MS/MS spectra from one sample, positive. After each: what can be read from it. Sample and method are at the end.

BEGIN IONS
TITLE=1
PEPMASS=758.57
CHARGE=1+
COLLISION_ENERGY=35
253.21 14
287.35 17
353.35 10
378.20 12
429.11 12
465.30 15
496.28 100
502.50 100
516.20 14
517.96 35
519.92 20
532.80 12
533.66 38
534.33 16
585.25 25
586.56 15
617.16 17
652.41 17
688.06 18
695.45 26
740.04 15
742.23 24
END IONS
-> Best ion formula, uncertain: C42H81NO8P+. RT 2694 s.

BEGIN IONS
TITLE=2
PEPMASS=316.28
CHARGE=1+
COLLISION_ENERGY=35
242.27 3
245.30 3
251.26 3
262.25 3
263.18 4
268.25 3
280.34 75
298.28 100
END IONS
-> Best ion formula, uncertain: C18H38NO3+. This scan alone may not settle the call. RT 2065 s.

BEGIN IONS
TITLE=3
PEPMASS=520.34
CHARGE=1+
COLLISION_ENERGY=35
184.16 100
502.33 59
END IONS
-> Best ion formula, uncertain: C26H51NO7P+. This scan alone may not settle the call. RT 2360 s.

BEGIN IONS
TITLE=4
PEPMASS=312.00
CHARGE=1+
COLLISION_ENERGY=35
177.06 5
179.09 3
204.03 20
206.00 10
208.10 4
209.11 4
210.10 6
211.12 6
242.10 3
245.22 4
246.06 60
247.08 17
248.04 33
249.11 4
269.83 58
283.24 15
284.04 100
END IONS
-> Reads as inorganic or metal-containing ion. This scan alone may not settle the call. Estimated probability 0.78. RT 3319 s.

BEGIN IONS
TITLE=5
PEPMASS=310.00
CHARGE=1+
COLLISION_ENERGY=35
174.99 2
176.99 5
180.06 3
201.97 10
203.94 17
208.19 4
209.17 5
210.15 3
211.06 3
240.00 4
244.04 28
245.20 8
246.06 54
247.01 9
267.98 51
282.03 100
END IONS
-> Reads as inorganic or metal-containing ion. This scan alone may not settle the call. Estimated probability 0.78. RT 3380 s.

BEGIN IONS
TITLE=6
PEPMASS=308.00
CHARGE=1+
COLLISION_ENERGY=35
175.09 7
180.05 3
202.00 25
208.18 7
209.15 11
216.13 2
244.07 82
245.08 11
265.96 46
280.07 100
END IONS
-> Reads as inorganic or metal-containing ion. This scan alone may not settle the call. Estimated probability 0.78. RT 3391 s.

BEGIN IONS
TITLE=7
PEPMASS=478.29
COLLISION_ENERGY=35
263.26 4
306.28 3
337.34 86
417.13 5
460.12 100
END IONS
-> Best ion formula, uncertain: C23H45NO7P+. This scan alone may not settle the call. RT 2385 s.

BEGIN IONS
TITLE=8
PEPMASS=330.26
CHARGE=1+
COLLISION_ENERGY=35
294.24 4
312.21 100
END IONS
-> Ion formula C18H36NO4+; adduct and structure open. This scan alone may not settle the call. RT 2016 s.

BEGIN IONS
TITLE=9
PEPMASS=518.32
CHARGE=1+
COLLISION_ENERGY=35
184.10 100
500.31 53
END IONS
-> A weak lead: LPC 18:3, C26H48NO7P, [M+H]+. This scan alone may not settle the call. Estimated probability 0.60. RT 2224 s.

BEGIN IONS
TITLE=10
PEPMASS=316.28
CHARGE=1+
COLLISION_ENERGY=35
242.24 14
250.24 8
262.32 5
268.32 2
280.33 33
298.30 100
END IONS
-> Best ion formula, uncertain: C18H38NO3+. This scan alone may not settle the call. RT 2018 s.

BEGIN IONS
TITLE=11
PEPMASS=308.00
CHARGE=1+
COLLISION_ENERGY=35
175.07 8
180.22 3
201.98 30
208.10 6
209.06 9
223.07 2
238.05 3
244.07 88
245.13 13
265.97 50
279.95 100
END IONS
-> Reads as inorganic or metal-containing ion. This scan alone may not settle the call. Estimated probability 0.78. RT 3339 s.

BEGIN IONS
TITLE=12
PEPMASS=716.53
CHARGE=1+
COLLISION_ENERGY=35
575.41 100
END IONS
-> Best ion formula, uncertain: C39H75NO8P+. This scan alone may not settle the call. Estimated probability 0.70. RT 2719 s.

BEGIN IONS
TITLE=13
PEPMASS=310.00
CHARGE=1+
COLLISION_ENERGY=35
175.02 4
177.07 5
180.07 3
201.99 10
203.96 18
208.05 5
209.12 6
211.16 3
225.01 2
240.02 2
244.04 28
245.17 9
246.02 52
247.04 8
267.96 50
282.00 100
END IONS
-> Reads as inorganic or metal-containing ion. This scan alone may not settle the call. Estimated probability 0.78. RT 3321 s.

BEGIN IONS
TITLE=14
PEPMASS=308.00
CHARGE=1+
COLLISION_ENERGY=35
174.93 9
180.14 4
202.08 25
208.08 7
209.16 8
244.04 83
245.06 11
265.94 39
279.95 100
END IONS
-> Reads as inorganic or metal-containing ion. This scan alone may not settle the call. Estimated probability 0.78. RT 3359 s.

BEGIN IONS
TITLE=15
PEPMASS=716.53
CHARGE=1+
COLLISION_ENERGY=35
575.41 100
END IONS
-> Best ion formula, uncertain: C39H75NO8P+. This scan alone may not settle the call. Estimated probability 0.70. RT 2723 s.

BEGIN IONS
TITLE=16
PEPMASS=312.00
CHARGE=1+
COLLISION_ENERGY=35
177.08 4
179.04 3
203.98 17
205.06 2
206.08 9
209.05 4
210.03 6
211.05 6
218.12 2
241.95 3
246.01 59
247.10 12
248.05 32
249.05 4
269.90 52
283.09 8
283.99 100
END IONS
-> Reads as inorganic or metal-containing ion. This scan alone may not settle the call. Estimated probability 0.78. RT 3343 s.

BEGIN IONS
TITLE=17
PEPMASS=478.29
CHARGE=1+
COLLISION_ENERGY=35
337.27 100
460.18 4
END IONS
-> Best ion formula, uncertain: C23H45NO7P+. Estimated probability 0.65. RT 2343 s.

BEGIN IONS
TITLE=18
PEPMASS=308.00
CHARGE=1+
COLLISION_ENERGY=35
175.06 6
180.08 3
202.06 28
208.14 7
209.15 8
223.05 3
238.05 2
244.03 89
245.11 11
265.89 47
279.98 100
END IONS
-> Reads as inorganic or metal-containing ion. This scan alone may not settle the call. Estimated probability 0.78. RT 3414 s.

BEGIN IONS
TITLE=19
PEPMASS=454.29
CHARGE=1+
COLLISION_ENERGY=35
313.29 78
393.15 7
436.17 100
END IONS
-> Best ion formula, uncertain: C21H45NO7P+. This scan alone may not settle the call. RT 2492 s.

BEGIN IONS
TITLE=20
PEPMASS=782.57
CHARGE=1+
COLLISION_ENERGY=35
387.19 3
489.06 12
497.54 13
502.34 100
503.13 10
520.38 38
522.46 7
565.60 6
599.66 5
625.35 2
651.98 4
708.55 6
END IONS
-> Best ion formula, uncertain: C44H81NO8P+. This scan alone may not settle the call. RT 2794 s.

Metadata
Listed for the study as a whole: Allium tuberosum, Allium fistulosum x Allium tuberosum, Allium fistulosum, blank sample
Mass spectrometer: LTQ-FT (Thermo Fisher Scientific)
Sample metadata: organism: Allium fistulosum x Allium tuberosum; tissue: leaf; cultivar: Nakamidori
Data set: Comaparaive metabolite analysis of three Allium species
